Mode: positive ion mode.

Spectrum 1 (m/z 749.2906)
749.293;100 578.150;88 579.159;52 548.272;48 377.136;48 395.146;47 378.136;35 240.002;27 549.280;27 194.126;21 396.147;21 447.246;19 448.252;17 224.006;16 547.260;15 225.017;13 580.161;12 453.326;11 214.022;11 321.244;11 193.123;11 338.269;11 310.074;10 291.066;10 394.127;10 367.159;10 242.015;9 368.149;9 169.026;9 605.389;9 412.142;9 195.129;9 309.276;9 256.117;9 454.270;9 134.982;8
Tentatively CC(=CCOc1c2c(cc3occc13)OC1(C=C2)OC(CCC(C)=CCOc2c3ccoc3cc3oc(=O)ccc23)C(C)(C)O1)CCC(O)C(C)(C)O or a related isomer (C42H46O11, [M+Na]+). Eluted at 10.9 min.
Peak formulas, by exact mass: 749.293 C42H46NaO11+ (precursor) | 579.159 C32H28NaO9+ loss of C10H18O2 | 169.026 C9H6NaO2+
Structure candidates for C42H46O11 [M+Na]+, most likely first: 0.37 CC(=CCOc1c2c(cc3occc13)OC1(C=C2)OC(CCC(C)=CCOc2c3ccoc3cc3oc(=O)ccc23)C(C)(C)O1)CCC(O)C(C)(C)O | 0.19 Paradisin A, CC(=CCOc1c2ccoc2cc2oc(=O)ccc12)CCC(OC(C)(C)C(O)CCC(C)=CCOc1c2ccoc2cc2oc(=O)ccc12)C(C)(C)O | 0.04 CC(=CCOc1c2c(cc3ccoc13)OC1(C=C2)OC(CCC(C)=CCOc2c3ccoc3cc3oc(=O)ccc23)C(C)(C)O1)CCC(O)C(C)(C)O | 0.40 other

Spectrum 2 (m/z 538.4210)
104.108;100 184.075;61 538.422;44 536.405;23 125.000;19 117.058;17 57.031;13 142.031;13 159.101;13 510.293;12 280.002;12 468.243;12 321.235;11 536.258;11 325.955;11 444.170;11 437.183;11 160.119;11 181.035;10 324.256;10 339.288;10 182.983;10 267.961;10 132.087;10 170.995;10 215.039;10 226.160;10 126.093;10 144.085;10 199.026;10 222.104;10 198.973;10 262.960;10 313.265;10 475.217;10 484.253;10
Tentative composition C28H61NO6P+. Eluted at 11.6 min.
Peak formulas, by exact mass: 538.422 C28H61NO6P+ (precursor) | 159.101 C8H15O3+ | 126.093 C7H12NO+ | 125.000 C2H6O4P+ | 104.108 C5H14NO+

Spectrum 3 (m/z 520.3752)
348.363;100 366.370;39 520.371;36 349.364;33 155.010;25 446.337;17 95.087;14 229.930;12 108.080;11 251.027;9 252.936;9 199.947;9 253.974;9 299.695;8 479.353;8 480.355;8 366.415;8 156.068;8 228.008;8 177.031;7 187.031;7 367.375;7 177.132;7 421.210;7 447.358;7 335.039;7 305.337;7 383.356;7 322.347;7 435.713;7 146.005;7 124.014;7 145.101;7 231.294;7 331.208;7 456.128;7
Tentatively the lipid LPE O-22:2 (C27H54NO6P, [M+H]+). Eluted at 11.6 min.
Peak formulas, by exact mass: 479.353 C25H52O6P+ loss of C2H3N | 446.337 C24H49NO4P+ loss of C3H6O2 | 383.356 C24H47O3+ loss of C3H8NO3P | 366.415 C25H52N+ loss of C2H3O6P | 366.370 C24H48NO+ loss of C3H7O5P | 348.363 C24H46N+ loss of C3H9O6P | 331.208 C17H32O4P+ loss of C10H23NO2 | 322.347 C22H44N+ loss of C5H11O6P | 177.031 C6H10O4P+ | 155.010 C3H8O5P+ | 145.101 C11H13+ | 108.080 C7H10N+ | 95.087 C7H11+

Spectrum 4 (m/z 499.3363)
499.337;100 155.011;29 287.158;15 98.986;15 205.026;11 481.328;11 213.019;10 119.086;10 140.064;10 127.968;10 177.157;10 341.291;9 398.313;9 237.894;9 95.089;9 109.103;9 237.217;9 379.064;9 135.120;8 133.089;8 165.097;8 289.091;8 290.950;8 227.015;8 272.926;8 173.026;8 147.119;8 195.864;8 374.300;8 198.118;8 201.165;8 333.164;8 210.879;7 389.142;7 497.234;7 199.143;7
Precursor loses H2O to 481.328. Fragments with one fitting formula: 109.103 C8H13+. Eluted at 11.9 min.

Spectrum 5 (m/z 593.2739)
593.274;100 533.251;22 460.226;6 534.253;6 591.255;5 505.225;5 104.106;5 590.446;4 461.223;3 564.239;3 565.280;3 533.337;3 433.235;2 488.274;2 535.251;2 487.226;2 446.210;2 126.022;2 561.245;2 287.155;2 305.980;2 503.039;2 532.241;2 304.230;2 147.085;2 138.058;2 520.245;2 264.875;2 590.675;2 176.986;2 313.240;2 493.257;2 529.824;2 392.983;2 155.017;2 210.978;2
Tentative composition C32H42NaO9+. This scan alone may not settle the call. Eluted at 12.3 min.
Peak formulas, by exact mass: 593.274 C32H42NaO9+ (precursor) | 565.280 C31H42NaO8+ loss of CO | 561.245 C31H38NaO8+ loss of CH4O | 533.251 C30H38NaO7+ loss of C2H4O2 | 461.223 C25H33O8+ loss of C7H9NaO | 313.240 C18H33O4+

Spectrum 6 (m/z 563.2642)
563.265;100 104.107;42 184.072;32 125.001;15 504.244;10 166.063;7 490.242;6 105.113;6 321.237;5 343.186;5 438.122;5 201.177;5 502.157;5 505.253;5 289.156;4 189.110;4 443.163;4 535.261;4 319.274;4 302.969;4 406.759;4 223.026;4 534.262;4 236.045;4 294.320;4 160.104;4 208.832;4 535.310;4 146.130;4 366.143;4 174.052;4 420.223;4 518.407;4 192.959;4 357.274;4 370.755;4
Fragments with one fitting formula: 146.130 C6H16N3O+, 104.107 C5H14NO+. Eluted at 11.8 min.

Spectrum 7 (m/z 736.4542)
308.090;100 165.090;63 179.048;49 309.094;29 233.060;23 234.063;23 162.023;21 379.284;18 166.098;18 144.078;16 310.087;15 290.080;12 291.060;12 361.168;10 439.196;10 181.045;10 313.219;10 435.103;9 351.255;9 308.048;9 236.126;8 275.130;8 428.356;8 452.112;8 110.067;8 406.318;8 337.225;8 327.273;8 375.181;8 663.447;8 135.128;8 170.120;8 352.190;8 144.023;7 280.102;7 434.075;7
Likely formula C39H65N3O8S ([M+H]+, ion C39H66N3O8S+). This scan alone may not settle the call. Eluted at 11.8 min.
Peak formulas, by exact mass: 236.126 C8H18N3O5+ | 234.063 C8H12NO7+ | 166.098 C8H12N3O+ | 162.023 C5H8NO3S+ | 144.078 C5H10N3O2+ | 144.023 C4H6N3OS+

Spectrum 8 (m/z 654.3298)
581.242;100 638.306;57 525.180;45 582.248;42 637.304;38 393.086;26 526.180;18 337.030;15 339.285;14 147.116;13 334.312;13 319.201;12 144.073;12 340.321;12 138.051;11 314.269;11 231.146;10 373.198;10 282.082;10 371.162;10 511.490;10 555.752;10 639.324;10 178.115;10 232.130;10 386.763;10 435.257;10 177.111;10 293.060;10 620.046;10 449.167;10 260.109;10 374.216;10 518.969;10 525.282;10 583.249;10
Tentative composition C33H54NO8P2+. The call may need more than this one scan. Eluted at 12.3 min.
Peak formulas, by exact mass: 638.306 C32H50NO8P2+ loss of CH4 | 637.304 C33H51O8P2+ loss of NH3 | 581.242 C29H43O8P2+ loss of C4H11N | 525.180 C25H35O8P2+ loss of C8H19N | 449.167 C23H31O5P2+ | 393.086 C15H23O8P2+ | 340.321 C21H42NO2+ | 334.312 C22H40NO+ | 314.269 C18H36NO3+ | 260.109 C18H14NO+ | 147.116 C11H15+

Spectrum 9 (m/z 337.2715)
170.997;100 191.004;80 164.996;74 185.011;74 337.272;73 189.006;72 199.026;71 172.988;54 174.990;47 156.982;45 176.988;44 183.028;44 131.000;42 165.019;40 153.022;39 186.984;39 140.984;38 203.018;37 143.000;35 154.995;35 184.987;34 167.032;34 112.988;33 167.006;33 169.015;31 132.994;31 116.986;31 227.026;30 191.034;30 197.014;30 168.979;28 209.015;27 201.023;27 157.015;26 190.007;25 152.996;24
The ion is C19H38NaO3+. This ion alone may not settle the call. Some main peaks are unassigned, so the spectrum may be mixed. Eluted at 12.0 min.

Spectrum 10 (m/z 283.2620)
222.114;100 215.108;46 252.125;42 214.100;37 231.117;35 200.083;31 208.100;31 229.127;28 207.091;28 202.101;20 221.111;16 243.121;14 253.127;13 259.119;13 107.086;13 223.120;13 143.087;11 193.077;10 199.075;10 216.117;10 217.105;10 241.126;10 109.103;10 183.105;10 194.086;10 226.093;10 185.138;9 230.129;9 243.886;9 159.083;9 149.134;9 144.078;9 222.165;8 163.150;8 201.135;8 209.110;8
Fragments with one fitting formula: 109.103 C8H13+. Eluted at 11.7 min.

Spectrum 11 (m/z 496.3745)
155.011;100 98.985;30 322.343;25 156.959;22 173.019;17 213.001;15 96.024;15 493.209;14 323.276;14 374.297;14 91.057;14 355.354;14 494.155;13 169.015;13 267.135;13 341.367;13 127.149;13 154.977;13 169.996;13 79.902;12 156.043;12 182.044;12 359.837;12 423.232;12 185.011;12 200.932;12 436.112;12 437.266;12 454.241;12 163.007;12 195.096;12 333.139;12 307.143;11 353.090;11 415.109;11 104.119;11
Tentative composition C25H55NO6P+. This scan alone may not settle the call. Eluted at 11.3 min.

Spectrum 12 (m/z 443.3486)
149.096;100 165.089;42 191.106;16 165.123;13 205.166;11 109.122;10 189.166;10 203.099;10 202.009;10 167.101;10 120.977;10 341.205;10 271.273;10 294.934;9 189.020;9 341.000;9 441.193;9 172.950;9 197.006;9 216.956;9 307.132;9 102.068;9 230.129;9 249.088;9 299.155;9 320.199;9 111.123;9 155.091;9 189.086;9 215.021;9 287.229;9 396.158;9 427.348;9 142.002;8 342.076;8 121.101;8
The ion is C29H47O3+. This scan alone may not settle the call. Eluted at 12.1 min.
Peak formulas, by exact mass: 191.106 C12H15O2+ | 189.166 C14H21+ | 149.096 C10H13O+ | 121.101 C9H13+
Structure candidates for C29H46O3 [M+H]+, most likely first: 0.12 CC(C)=CCCC(C)=CCCC(C)=CCCC(C)(O)CCc1c(C)c(O)c(C)c(C)c1O | 0.03 CC(C)=CCCC(C)=CCCC(C)=CCCC(C)(O)CCc1c(C)c(C)c(O)c(O)c1C | 0.85 other

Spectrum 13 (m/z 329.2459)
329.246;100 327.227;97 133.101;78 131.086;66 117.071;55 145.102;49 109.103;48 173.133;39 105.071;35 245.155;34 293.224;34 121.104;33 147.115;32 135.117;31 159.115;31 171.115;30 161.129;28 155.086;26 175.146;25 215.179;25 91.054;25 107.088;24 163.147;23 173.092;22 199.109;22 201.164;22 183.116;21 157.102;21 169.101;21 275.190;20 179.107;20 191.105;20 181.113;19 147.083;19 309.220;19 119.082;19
The ion is C22H33O2+. Eluted at 11.6 min.
Peak formulas, by exact mass: 329.246 C22H33O2+ (precursor) | 293.224 C22H29+ loss of 2 H2O | 245.155 C16H21O2+ loss of C6H12 | 215.179 C16H23+ loss of C6H10O2 | 201.164 C15H21+ loss of C7H12O2 | 183.116 C14H15+ loss of C8H18O2 | 179.107 C11H15O2+ loss of C11H18 | 173.133 C13H17+ loss of C9H16O2 | 171.115 C13H15+ loss of C9H18O2 | 169.101 C13H13+ loss of C9H20O2 | 163.147 C12H19+ loss of C10H14O2 | 157.102 C12H13+ loss of C10H20O2 | 155.086 C12H11+ loss of C10H22O2 | 147.083 C10H11O+ loss of C12H22O | 145.102 C11H13+ loss of C11H20O2 | 135.117 C10H15+ loss of C12H18O2 | 133.101 C10H13+ loss of C12H20O2 | 131.086 C10H11+ loss of C12H22O2 | 117.071 C9H9+ | 109.103 C8H13+ | 105.071 C8H9+ | 91.054 C7H7+

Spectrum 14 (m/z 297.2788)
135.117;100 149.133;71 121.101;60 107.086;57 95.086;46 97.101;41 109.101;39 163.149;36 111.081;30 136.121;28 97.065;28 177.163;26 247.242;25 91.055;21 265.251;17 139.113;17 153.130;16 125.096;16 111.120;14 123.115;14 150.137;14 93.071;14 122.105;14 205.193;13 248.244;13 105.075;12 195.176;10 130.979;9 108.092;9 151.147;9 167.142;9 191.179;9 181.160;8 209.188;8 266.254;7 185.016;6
Tentatively the lipid FA 18:1 methyl ester (C19H36O2, [M+H]+). Eluted at 12.0 min.
Peak formulas, by exact mass: 265.251 C18H33O+ loss of CH4O | 247.242 C18H31+ loss of CH6O2 | 195.176 C13H23O+ loss of C6H14O | 181.160 C12H21O+ loss of C7H16O | 167.142 C11H19O+ loss of C8H18O | 163.149 C12H19+ loss of C7H18O2 | 149.133 C11H17+ loss of C8H20O2 | 139.113 C9H15O+ loss of C10H22O | 135.117 C10H15+ loss of C9H22O2 | 125.096 C8H13O+ loss of C11H24O | 121.101 C9H13+ loss of C10H24O2 | 111.081 C7H11O+ loss of C12H26O | 109.101 C8H13+ loss of C11H24O2 | 107.086 C8H11+ loss of C11H26O2 | 97.101 C7H13+ | 97.065 C6H9O+ | 95.086 C7H11+ | 93.071 C7H9+ | 91.055 C7H7+

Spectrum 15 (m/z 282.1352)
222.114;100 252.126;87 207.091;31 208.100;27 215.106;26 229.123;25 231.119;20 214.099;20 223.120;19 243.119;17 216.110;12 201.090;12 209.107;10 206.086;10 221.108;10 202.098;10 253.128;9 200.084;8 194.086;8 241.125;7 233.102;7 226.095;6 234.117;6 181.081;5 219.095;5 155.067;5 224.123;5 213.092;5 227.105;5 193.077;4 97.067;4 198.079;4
Precursor loses CH2O to 252.126, C2H4O2 to 222.114. Eluted at 11.5 min.

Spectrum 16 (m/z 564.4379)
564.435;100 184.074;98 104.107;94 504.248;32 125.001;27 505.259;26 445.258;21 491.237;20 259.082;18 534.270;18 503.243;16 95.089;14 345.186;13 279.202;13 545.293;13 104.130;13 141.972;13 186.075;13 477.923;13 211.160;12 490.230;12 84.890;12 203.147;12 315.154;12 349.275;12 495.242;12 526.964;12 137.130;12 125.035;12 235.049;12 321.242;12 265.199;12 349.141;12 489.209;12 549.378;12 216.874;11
Probably LPC O-22:1, C30H62NO6P, as [M+H]+. Eluted at 11.8 min.

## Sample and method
Sample origin: Homo sapiens
Acquired on: maXis
Study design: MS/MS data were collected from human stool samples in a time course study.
Method: maXis instrument, MS/MS
Material: stool
Study: Human Stool Study from Human Stool
Accession: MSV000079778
